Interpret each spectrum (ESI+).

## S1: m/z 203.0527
strong (>30%): 99.044 [C5H7O2+] 141.091 203.053 [precursor]
medium (5-30%): 81.070 95.086 97.065 100.024 123.080 179.981 197.992
weak (<5%): 82.945 99.081 113.096 120.879
Call: Tentative composition C6H12NaO6+. It comes off at 0.8 min.

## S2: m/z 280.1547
strong (>30%): 280.155 [precursor]
weak (<5%): 111.044 [C6H7O2+] 138.128 [C9H16N+] 182.118 [C10H16NO2+ loss of C5H6O2] 192.102 [C11H14NO2+ loss of C4H8O2] 194.117 [C11H16NO2+ loss of C4H6O2] 218.117 220.098 220.133 [C13H18NO2+ loss of C2H4O2] 234.150 [C14H20NO2+ loss of CH2O2] 262.108 262.145 262.181 263.101
Call: Tentative composition C15H22NO4+. A better scan would help confirm this. It comes off at 0.8 min.

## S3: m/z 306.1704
strong (>30%): 306.170 [precursor]
weak (<5%): 80.948 96.081 [C6H10N+] 206.118 [C12H16NO2+] 220.133 [C13H18NO2+ loss of C4H6O2] 246.149 [C15H20NO2+ loss of C2H4O2] 260.126 260.166 [C16H22NO2+ loss of CH2O2] 262.180 [C16H24NO2+ loss of CO2] 270.150 [C17H20NO2+ loss of 2 H2O] 274.144 [C16H20NO3+ loss of CH4O] 288.126 288.161 [C17H22NO3+ loss of H2O] 288.196
Call: Ion formula C17H24NO4+; adduct and structure open. A better scan would help confirm this. It comes off at 0.7 min.

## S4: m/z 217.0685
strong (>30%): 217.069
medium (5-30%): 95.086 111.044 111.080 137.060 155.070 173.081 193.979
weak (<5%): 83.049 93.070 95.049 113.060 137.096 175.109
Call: Tentative composition C7H14NaO6+. A better scan would help confirm this. It comes off at 0.9 min.

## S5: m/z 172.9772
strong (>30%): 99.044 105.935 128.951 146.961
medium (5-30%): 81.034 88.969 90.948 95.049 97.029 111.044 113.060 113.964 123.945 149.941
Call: Reads as iron adduct ion (FeC4H7NO3+). It comes off at 0.9 min.

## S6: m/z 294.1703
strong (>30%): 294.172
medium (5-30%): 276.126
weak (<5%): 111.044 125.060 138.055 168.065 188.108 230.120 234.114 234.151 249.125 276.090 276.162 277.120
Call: Tentative composition C16H24NO4+. It comes off at 1.0 min.

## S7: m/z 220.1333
strong (>30%): 220.133 [precursor]
medium (5-30%): 128.071 [C6H10NO2+ loss of C7H8]
weak (<5%): 83.049 [C5H7O+] 84.045 [C4H6NO+] 110.060 [C6H8NO+] 111.044 [C6H7O2+] 125.060 [C7H9O2+ loss of C6H9N] 126.055 [C6H8NO2+ loss of C7H10] 142.086 [C7H12NO2+ loss of C6H6] 152.071 [C8H10NO2+ loss of C5H8] 170.081 202.086 202.107 202.123 [C13H16NO+ loss of H2O]
Call: Ion C13H18NO2+, likely [M+H]+ of C13H17NO2; structure open. It comes off at 1.1 min.

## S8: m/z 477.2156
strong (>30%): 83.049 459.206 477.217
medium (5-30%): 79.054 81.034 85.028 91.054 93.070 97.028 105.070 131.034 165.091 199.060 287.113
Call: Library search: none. Tentative formulas, best first: C22H37O9S+, score 0.35. Losses from the precursor: H2O to 459.206. Small ions: 131.034 C5H7O4+, 105.070 C8H9+, 97.028 C5H5O2+, 93.070 C7H9+, 91.054 C7H7+, 85.028 C4H5O2+, 83.049 C5H7O+, 81.034 C5H5O+, 79.054 C6H7+. It comes off at 1.0 min.

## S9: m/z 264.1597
strong (>30%): 264.160 [precursor]
medium (5-30%): 246.113
weak (<5%): 144.066 [C6H10NO3+] 160.112 [C11H14N+] 176.107 [C11H14NO+ loss of C4H8O2] 190.122 [C12H16NO+ loss of C3H6O2] 200.107 [C13H14NO+ loss of C2H8O2] 202.123 [C13H16NO+ loss of C2H6O2] 204.102 [C12H14NO2+ loss of C3H8O] 204.139 [C13H18NO+ loss of C2H4O2] 218.118 [C13H16NO2+ loss of C2H6O] 220.133 [C13H18NO2+ loss of C2H4O] 228.103 246.150 [C15H20NO2+ loss of H2O]
Call: Ion formula C15H22NO3+; adduct and structure open. It comes off at 0.7 min.

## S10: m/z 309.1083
strong (>30%): 291.098 [C14H15N2O5+ loss of H2O] 291.134 309.109 [precursor]
medium (5-30%): 245.094 245.131 247.108 [C13H15N2O3+ loss of CH2O3] 263.103 [C13H15N2O4+ loss of CH2O2] 263.140 265.118 [C13H17N2O4+ loss of CO2] 273.087 [C14H13N2O4+ loss of 2 H2O] 273.122 292.082 [C14H14NO6+ loss of NH3] 292.122
weak (<5%): 124.112 [C8H14N+]
Call: Ion C14H17N2O6+, likely [M+H]+ of C14H16N2O6; structure open. It comes off at 1.0 min.
Candidates for C14H16N2O6 [M+H]+, with the chance of each: 10% Indicaxanthin, O=C([O-])C1=CC(=CC=[N+]2CCCC2C(=O)O)CC(C(=O)O)N1; 90% not listed

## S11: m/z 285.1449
strong (>30%): 285.145 [precursor]
medium (5-30%): 97.029 [C5H5O2+] 197.092 [C9H13N2O3+ loss of C4H8O2] 225.124 [C11H17N2O3+ (piece *N=C1CC(O)(CO)CC(NC=CC)=C1OC)] 239.103 [C11H15N2O4+ loss of C2H6O] 239.139 [C12H19N2O3+ loss of CH2O2] 252.111 [C12H16N2O4+•] 270.121 [C12H18N2O5+•]
weak (<5%): 124.076 [C7H10NO+] 128.071 [C6H10NO2+] 224.116 [C11H16N2O3+•] 226.131 [C11H18N2O3+•] 267.097 267.134 [C13H19N2O4+ loss of H2O]
Call: [M+H]+ of C13H20N2O5, probably Palythene, CC=CNC1=C(OC)C(=NCC(=O)O)CC(O)(CO)C1. Class: Carboxylic acids and derivatives. It comes off at 0.9 min.
Candidates for C13H20N2O5 [M+H]+, with the chance of each: 71% Palythene, CC=CNC1=C(OC)C(=NCC(=O)O)CC(O)(CO)C1; 29% not listed

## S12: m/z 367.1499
strong (>30%): 349.103 367.152 [precursor]
medium (5-30%): 83.049 [C5H7O+] 176.092 [C7H14NO4+] 247.108 [C13H15N2O3+] 303.096 303.133 305.113 [C15H17N2O5+ loss of C2H6O2] 321.108 [C15H17N2O6+ loss of C2H6O] 331.095 331.127 349.141 [C17H21N2O6+ loss of H2O] 350.089 350.130
Call: Ion formula C17H23N2O7+; adduct and structure open. A better scan would help confirm this. It comes off at 1.0 min.

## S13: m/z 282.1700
strong (>30%): 282.171 [precursor]
weak (<5%): 81.070 [C6H9+] 83.086 [C6H11+] 95.085 [C7H11+] 97.101 [C7H13+] 136.062 139.039 [C7H7O3+] 236.127 237.123 247.242 264.088 264.125 264.164 265.119
Call: Tentative composition C15H24NO4+. It comes off at 1.0 min.

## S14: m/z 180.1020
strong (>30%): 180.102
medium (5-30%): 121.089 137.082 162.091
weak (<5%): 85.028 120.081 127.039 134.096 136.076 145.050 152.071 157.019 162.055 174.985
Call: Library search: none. No confident formula. Losses from the precursor: H2O to 162.091, C2H4 to 152.071, CH2O2 to 134.096, C2H4O2 to 120.081. Small ions: 152.071 C8H10NO2+, 137.082 C6H9N4+, 136.076 C8H10NO+, 134.096 C9H12N+, 120.081 C8H10N+, 85.028 C4H5O2+. It comes off at 0.9 min.

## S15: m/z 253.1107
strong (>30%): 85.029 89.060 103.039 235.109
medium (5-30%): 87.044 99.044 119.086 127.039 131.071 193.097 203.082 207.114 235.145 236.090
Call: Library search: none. No confident formula. Small ions: 119.086 C9H11+, 103.039 C4H7O3+, 89.060 C4H9O2+, 87.044 C4H7O2+. It comes off at 0.8 min.

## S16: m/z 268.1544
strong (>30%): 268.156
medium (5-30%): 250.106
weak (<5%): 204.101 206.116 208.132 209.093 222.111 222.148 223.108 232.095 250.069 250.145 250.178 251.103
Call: Ion formula C14H22NO4+; adduct and structure open. A better scan would help confirm this. It comes off at 1.0 min.

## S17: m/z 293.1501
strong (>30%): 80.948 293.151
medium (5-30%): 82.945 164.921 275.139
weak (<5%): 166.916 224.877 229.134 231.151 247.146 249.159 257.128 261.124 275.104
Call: Ion formula C15H21N2O4+; adduct and structure open. A better scan would help confirm this. It comes off at 0.7 min.

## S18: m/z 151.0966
strong (>30%): 89.060 [C4H9O2+ (piece *CCOCCO)]
medium (5-30%): 100.024 105.003 128.019
weak (<5%): 82.014 86.993 107.070 109.076 110.009 133.086 151.097 [precursor]
Call: [M+H]+ of C6H14O4, probably Triethylene glycol, OCCOCCOCCO. Class: Organooxygen compounds. It comes off at 1.0 min.
Candidates for C6H14O4 [M+H]+, with the chance of each: 80% Triethylene glycol, OCCOCCOCCO; 20% not listed

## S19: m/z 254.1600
strong (>30%): 83.049 [C5H7O+] 95.049 [C6H7O+] 97.029 [C5H5O2+] 99.044 [C5H7O2+] 126.092 127.039 [C6H7O3+] 141.055 [C7H9O3+] 169.050 183.029 201.076 236.055 236.089
medium (5-30%): 236.130 237.123
Call: Ion formula C10H24NO6+; adduct and structure open. A better scan would help confirm this. It comes off at 0.9 min.

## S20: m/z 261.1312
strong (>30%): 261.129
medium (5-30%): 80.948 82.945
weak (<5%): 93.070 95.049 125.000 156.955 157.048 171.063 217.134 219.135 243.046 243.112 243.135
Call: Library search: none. No confident formula. Small ions: 95.049 C6H7O+, 93.070 C7H9+. It comes off at 0.8 min.

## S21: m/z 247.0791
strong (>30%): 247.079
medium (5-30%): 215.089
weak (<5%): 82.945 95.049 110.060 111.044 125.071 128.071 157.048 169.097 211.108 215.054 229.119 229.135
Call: Tentative composition C8H16NaO7+. It comes off at 0.8 min.

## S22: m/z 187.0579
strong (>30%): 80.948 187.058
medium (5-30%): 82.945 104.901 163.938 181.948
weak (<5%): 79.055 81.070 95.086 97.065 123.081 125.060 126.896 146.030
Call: Tentative composition C6H12NaO5+. A better scan would help confirm this. Much of the strong signal is not assigned to this ion. It comes off at 0.8 min.

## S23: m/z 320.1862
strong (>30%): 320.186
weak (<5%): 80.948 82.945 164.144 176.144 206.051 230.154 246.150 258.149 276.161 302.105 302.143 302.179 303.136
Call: Tentative composition C18H26NO4+. A better scan would help confirm this. It comes off at 0.7 min.

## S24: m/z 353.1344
strong (>30%): 335.124 [C16H19N2O6+ loss of H2O] 353.135 [precursor]
medium (5-30%): 99.044 [C5H7O2+] 110.060 [C6H8NO+] 289.118 [C15H17N2O4+ loss of CH2O2 + H2O] 291.134 [C15H19N2O4+ loss of CH2O3] 293.114 [C14H17N2O5+ loss of C2H4O2] 307.091 307.129 [C15H19N2O5+ loss of CH2O2] 317.113 [C16H17N2O5+ loss of 2 H2O] 318.100 335.086 335.161 336.114
Call: Tentative composition C16H21N2O7+. It comes off at 1.1 min.

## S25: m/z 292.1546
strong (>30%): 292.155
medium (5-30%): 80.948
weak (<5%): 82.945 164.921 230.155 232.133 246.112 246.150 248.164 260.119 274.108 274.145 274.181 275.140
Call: Tentative composition C16H22NO4+. A better scan would help confirm this. It comes off at 0.7 min.

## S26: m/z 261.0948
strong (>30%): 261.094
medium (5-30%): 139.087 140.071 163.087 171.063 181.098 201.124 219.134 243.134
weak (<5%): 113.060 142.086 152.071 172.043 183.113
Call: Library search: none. No confident formula. Small ions: 152.071 C8H10NO2+, 142.086 C7H12NO2+, 140.071 C7H10NO2+, 139.087 C7H11N2O+. It comes off at 0.9 min.

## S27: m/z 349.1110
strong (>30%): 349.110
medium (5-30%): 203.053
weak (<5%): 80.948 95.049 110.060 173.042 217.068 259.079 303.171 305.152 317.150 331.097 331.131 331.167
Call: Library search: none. No confident formula. Losses from the precursor: C5H8O4 to 217.068, C6H10O4 to 203.053. Small ions: 110.060 C6H8NO+, 95.049 C6H7O+. It comes off at 0.8 min.

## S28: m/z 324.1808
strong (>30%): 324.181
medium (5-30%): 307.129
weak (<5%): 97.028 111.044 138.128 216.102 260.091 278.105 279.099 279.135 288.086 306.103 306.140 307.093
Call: Tentative composition C17H26NO5+. A better scan would help confirm this. It comes off at 1.1 min.

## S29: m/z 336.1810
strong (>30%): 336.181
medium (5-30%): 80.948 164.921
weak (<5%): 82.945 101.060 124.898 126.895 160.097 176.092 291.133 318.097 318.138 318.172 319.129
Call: Tentative composition C18H26NO5+. A better scan would help confirm this. It comes off at 0.7 min.

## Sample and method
Source given for the study: environmental samples
Acquired on: Q Exactive
Study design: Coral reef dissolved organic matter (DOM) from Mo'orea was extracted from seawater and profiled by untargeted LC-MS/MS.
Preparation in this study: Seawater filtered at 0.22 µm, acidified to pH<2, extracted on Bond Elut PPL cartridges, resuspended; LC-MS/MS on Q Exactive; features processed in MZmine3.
Setting: coral reef, Mo'orea
Method: Q Exactive LC-MS/MS, PPL extract
Material: seawater DOM (PPL extract)
Title: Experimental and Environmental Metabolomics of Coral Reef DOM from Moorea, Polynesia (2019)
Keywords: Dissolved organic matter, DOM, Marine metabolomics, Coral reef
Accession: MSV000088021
